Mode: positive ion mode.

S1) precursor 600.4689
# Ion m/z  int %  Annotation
600.470  17  C30H66NO10+ precursor
583.444  2
457.694  2
437.396  3
415.254  28  C18H39O10+
303.899  3
265.835  2
177.112  13  C8H17O4+
133.086  47  C6H13O3+
131.070  4
126.063  2
107.070  2
89.060  100  C4H9O2+
87.045  5  C4H7O2+
57.071  3
-> Likely Polidocanol, CCCCCCCCCCCCOCCOCCOCCOCCOCCOCCOCCOCCOCCO or a close isomer (C30H62O10, [M+NH4]+). Eluted at 5.3 min.
Chance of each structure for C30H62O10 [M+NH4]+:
  Polidocanol, CCCCCCCCCCCCOCCOCCOCCOCCOCCOCCOCCOCCOCCO: 85%
  other: 15%

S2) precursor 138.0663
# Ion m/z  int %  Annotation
138.066  42  C6H8N3O+ precursor
128.951  8
111.056  100  C5H7N2O+ (loss of HCN)
110.060  2
97.076  5
97.040  12  C4H5N2O+ (loss of C2H3N)
96.056  7  C4H6N3+ (loss of C2H2O)
82.066  3
70.030  12  C3H4NO+ (loss of C3H4N2)
69.046  8  C3H5N2+ (loss of C3H3NO)
56.050  3
55.935  13
-> Ion C6H8N3O+, likely [M+H]+ of C6H7N3O; structure open. Eluted at 5.4 min.
Chance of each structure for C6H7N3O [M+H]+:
  N,N-bis(cyanomethyl)acetamide, CC(=O)N(CC#N)CC#N: 7%
  2-[cyanomethyl(2-oxoethyl)amino]acetonitrile, N#CCN(CC#N)CC=O: 4%
  other: 89%

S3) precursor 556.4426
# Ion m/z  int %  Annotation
556.443  21  C28H62NO9+ precursor
539.417  3
371.228  45  C16H35O9+
283.176  3
177.112  13  C8H17O4+
133.086  48  C6H13O3+
107.071  3
89.060  100  C4H9O2+
87.045  5  C4H7O2+
-> Likely Octaethylene glycol monododecyl ether, CCCCCCCCCCCCOCCOCCOCCOCCOCCOCCOCCOCCO or a close isomer (C28H58O9, [M+NH4]+). Eluted at 5.3 min.
Chance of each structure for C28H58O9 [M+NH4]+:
  Octaethylene glycol monododecyl ether, CCCCCCCCCCCCOCCOCCOCCOCCOCCOCCOCCOCCO: 74%
  other: 26%

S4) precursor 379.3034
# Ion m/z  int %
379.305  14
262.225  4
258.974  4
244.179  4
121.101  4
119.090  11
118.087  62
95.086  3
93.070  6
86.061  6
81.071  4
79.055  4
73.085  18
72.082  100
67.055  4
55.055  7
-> Tentative composition C23H40NO3+. What was isolated is the M+1 isotope of that ion. Eluted at 5.4 min.

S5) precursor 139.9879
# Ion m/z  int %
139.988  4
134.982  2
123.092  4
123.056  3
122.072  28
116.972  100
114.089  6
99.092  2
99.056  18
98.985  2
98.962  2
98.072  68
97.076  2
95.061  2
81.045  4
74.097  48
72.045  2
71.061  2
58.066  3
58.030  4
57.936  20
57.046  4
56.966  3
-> Reads as inorganic or metal-containing ion. This scan alone may not settle the call. Eluted at 5.3 min.

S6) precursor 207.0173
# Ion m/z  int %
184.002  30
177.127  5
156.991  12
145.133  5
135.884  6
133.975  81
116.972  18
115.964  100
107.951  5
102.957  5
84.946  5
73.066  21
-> Reads as inorganic or metal-containing ion. Eluted at 5.4 min.

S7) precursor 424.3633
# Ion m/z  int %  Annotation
424.364  2  C22H50NO6+ precursor
407.337  16  C22H47O6+ (loss of NH3)
239.149  75  C10H23O6+
195.122  4
177.112  5
151.096  5  C6H15O4+
133.086  49
107.070  5  C4H11O3+
89.060  100
85.102  3
71.086  5  C5H11+
57.071  5  C4H9+
-> Likely Laureth-5, CCCCCCCCCCCCOCCOCCOCCOCCOCCO or a close isomer (C22H46O6, [M+NH4]+). Eluted at 5.4 min.
Chance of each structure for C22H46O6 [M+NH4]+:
  Laureth-5, CCCCCCCCCCCCOCCOCCOCCOCCOCCO: 48%
  CCCCCCCCCCC(C)OCCOCCOCCOCCOCCO: 17%
  CCCCCCCCCC(CC)OCCOCCOCCOCCOCCO: 9%
  CCCCCCCC(CCCC)OCCOCCOCCOCCOCCO: 4%
  other: 22%

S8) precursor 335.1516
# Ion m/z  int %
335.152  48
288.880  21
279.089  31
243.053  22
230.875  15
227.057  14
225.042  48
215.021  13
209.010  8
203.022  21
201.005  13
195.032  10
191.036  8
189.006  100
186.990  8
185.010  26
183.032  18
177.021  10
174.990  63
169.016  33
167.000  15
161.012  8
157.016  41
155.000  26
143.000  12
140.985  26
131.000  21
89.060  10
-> Probably not a sample metabolite as such: nickel adduct ion, NiC18H29O2+. Eluted at 5.5 min.

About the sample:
Species: Solanum tuberosum
MS platform: Orbitrap
Material: tuber skin (periderm)
Extract: methanol with 1% acetic acid
Keywords: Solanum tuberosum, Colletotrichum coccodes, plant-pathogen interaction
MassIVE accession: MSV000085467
